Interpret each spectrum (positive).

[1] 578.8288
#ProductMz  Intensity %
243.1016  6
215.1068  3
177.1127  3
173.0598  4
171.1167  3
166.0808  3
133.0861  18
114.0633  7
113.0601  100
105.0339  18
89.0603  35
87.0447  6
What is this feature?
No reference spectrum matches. No formula scored well. Small ions: 113.0601 C6H9O2+, 89.0603 C4H9O2+, 87.0447 C4H7O2+. Elutes at 15.4 min.

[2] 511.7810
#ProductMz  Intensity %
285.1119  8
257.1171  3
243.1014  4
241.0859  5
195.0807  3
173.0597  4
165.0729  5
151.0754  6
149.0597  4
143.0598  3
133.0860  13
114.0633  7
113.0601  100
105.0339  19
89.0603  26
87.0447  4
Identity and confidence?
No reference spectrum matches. No formula scored well. Small ions: 113.0601 C6H9O2+, 89.0603 C4H9O2+. Elutes at 15.4 min.

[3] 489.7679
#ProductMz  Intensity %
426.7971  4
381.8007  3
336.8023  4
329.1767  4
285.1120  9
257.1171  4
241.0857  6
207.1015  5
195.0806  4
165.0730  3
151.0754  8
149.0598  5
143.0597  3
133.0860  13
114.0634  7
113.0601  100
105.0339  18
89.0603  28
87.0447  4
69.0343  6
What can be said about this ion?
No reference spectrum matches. No formula scored well. Small ions: 113.0601 C6H9O2+, 89.0603 C4H9O2+, 69.0343 C4H5O+. Elutes at 15.3 min.

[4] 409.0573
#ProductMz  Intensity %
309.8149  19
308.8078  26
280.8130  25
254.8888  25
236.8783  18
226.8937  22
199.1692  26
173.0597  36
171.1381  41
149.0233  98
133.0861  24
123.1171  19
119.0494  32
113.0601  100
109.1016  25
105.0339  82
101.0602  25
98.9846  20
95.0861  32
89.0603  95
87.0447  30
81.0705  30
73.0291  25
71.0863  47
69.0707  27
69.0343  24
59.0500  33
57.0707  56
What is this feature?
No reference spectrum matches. No formula scored well. Small ions: 113.0601 C6H9O2+, 95.0861 C7H11+, 89.0603 C4H9O2+, 87.0447 C4H7O2+, 81.0705 C6H9+, 71.0863 C5H11+, 69.0707 C5H9+, 59.0500 C3H7O+. Elutes at 15.4 min.

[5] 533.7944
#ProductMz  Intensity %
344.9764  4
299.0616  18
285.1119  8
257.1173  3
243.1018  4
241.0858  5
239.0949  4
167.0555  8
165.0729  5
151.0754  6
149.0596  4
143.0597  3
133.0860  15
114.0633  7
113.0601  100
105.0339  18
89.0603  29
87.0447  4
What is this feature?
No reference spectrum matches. No formula scored well. Small ions: 113.0601 C6H9O2+, 89.0603 C4H9O2+. Elutes at 15.3 min.

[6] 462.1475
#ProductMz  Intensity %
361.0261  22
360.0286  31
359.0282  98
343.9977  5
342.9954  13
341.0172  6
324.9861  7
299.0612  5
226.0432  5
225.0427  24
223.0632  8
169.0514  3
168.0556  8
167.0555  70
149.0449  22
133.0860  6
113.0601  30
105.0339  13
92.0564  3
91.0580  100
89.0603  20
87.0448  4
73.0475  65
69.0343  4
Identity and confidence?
Likely siloxane background ion. (p = 0.95). Elutes at 15.3 min.

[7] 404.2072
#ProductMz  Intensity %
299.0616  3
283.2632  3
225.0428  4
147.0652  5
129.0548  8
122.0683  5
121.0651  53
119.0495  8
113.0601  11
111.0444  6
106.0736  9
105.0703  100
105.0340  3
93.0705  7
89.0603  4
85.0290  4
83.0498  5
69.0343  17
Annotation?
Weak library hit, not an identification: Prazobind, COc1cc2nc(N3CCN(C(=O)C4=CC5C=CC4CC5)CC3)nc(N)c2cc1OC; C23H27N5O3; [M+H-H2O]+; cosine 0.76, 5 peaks. No formula scored well. Small ions: 129.0548 C6H9O3+, 121.0651 C8H9O+, 113.0601 C6H9O2+, 111.0444 C6H7O2+, 105.0703 C8H9+, 93.0705 C7H9+, 83.0498 C5H7O+, 69.0343 C4H5O+. Elutes at 15.4 min.

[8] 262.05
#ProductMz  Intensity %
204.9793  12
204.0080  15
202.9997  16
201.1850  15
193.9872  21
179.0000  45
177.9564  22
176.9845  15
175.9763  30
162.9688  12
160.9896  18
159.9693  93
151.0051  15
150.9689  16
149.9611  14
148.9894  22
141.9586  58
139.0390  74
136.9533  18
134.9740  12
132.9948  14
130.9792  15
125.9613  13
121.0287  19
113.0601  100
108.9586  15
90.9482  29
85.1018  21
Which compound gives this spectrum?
Likely inorganic or metal-containing ion. (p = 0.80). Elutes at 15.3 min.

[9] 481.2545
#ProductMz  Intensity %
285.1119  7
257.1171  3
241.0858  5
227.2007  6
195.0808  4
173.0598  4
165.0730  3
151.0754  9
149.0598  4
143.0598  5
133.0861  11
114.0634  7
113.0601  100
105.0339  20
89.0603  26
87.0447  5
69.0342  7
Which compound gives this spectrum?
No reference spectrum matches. No formula scored well. Small ions: 133.0861 C6H13O3+, 113.0601 C6H9O2+, 89.0603 C4H9O2+, 69.0342 C4H5O+. Elutes at 15.3 min.

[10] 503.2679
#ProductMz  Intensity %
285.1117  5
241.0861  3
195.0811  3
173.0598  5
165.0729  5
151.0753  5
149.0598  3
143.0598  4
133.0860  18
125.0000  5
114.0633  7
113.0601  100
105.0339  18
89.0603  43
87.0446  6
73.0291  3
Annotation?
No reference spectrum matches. No formula scored well. Small ions: 113.0601 C6H9O2+, 89.0603 C4H9O2+, 87.0446 C4H7O2+. Elutes at 15.4 min.

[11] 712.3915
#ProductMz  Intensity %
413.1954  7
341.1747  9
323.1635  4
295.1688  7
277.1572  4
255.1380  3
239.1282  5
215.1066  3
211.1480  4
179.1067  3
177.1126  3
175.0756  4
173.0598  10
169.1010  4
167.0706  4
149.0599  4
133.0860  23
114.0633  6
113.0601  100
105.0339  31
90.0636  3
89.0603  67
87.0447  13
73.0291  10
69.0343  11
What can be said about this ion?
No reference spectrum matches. No formula scored well. Small ions: 113.0601 C6H9O2+, 89.0603 C4H9O2+, 87.0447 C4H7O2+, 73.0291 C3H5O2+, 69.0343 C4H5O+. Elutes at 15.4 min.

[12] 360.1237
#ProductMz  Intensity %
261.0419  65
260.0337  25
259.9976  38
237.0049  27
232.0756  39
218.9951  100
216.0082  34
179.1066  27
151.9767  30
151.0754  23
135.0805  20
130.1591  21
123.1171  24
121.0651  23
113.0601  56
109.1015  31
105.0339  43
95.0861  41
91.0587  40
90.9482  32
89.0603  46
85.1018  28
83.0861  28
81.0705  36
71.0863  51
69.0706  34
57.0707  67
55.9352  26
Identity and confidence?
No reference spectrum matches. No formula scored well. Small ions: 113.0601 C6H9O2+, 109.1015 C8H13+, 95.0861 C7H11+, 89.0603 C4H9O2+, 81.0705 C6H9+, 71.0863 C5H11+, 69.0706 C5H9+, 57.0707 C4H9+. Elutes at 15.3 min.

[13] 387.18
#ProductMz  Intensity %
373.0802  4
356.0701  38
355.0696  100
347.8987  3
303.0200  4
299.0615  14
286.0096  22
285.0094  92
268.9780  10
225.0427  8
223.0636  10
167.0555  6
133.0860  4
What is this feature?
Likely siloxane background ion. (p = 0.95). Elutes at 15.3 min.

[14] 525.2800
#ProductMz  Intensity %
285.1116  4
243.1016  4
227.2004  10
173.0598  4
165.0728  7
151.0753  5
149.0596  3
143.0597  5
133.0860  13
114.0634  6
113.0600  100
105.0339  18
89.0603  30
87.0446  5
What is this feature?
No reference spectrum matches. No formula scored well. Small ions: 113.0600 C6H9O2+, 89.0603 C4H9O2+. Elutes at 15.3 min.

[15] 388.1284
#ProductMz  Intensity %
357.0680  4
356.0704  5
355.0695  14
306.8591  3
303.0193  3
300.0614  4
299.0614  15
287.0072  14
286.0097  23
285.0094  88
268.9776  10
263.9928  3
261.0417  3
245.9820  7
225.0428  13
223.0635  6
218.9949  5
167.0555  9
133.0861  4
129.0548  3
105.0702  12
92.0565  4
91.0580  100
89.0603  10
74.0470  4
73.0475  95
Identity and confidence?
Likely siloxane background ion. (p = 0.95). Elutes at 15.3 min.

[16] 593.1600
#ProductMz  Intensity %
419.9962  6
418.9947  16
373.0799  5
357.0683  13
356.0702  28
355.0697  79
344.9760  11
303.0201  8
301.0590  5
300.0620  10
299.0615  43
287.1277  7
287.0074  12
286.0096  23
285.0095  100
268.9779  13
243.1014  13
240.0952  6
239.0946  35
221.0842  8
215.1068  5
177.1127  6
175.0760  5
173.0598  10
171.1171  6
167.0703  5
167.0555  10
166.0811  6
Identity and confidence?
Likely siloxane background ion. (p = 0.95). Elutes at 15.3 min.

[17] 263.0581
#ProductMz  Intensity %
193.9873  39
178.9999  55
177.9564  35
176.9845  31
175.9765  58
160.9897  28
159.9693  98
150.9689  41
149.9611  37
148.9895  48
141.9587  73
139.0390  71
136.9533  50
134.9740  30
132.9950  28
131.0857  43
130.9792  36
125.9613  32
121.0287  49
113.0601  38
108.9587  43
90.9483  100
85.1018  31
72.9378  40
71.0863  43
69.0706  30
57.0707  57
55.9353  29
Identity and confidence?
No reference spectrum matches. No formula scored well. Small ions: 131.0857 C10H11+, 113.0601 C6H9O2+, 85.1018 C6H13+, 71.0863 C5H11+, 69.0706 C5H9+. Elutes at 15.3 min.

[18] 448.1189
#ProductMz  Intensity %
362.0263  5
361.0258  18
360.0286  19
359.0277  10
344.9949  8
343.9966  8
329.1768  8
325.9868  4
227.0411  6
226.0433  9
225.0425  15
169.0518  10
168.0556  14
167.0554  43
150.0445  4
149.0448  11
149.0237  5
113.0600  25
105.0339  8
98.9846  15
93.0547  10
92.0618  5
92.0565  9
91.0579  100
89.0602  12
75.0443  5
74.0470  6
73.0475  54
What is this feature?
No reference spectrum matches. No formula scored well. Small ions: 169.0518 C9H5N4+, 113.0600 C6H9O2+, 93.0547 C3H9O3+, 89.0602 C4H9O2+. Elutes at 15.3 min.

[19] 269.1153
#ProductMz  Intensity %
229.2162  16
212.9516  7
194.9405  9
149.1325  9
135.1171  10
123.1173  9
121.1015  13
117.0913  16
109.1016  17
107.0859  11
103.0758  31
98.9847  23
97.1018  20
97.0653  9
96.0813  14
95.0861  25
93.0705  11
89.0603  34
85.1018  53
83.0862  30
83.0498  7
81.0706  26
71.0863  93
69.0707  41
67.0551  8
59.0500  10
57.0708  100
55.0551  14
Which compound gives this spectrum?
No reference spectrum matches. No formula scored well. Small ions: 103.0758 C5H11O2+, 95.0861 C7H11+, 89.0603 C4H9O2+, 85.1018 C6H13+, 83.0862 C6H11+, 81.0706 C6H9+, 71.0863 C5H11+, 69.0707 C5H9+. Elutes at 15.3 min.

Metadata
Organism or sample type: Theonella swinhoei
Instrument: Q Exactive
Preparation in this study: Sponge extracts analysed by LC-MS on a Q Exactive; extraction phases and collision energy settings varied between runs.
Data set: Theonella swinhoei (white chemotype)
MassIVE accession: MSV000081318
